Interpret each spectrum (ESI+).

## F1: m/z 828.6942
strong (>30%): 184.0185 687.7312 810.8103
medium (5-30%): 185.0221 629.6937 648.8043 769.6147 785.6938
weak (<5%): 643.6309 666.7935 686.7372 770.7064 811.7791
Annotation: Ion formula probably C48H94NO9+. A better scan would help confirm this. Some main peaks are unassigned, so the spectrum may be mixed. Retention time: 3761 s.

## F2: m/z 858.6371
strong (>30%): 474.4294 [C31H56NO2+]
medium (5-30%): 385.2945 840.7019
Annotation: Composition C51H89NO7P+; not identified further. A better scan would help confirm this. Retention time: 3779 s.

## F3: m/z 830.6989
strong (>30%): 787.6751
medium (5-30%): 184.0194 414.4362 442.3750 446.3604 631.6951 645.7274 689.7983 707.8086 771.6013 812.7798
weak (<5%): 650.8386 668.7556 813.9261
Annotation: Composition C48H97NO7P+; not identified further. A better scan would help confirm this. Retention time: 3765 s.

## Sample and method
Organism or sample type: Homo sapiens
MS platform: LTQ Orbitrap Velos
Preparation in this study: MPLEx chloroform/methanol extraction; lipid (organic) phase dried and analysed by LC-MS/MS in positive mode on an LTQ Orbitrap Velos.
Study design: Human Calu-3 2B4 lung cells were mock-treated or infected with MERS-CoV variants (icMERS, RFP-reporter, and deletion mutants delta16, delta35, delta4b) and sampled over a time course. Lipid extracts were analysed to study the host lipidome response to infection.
Treatment: MERS-CoV delta16 mutant infection
Time: 0 hours
Method: lipidomics, positive mode
Material: Calu-3 2B4 cells
Dataset: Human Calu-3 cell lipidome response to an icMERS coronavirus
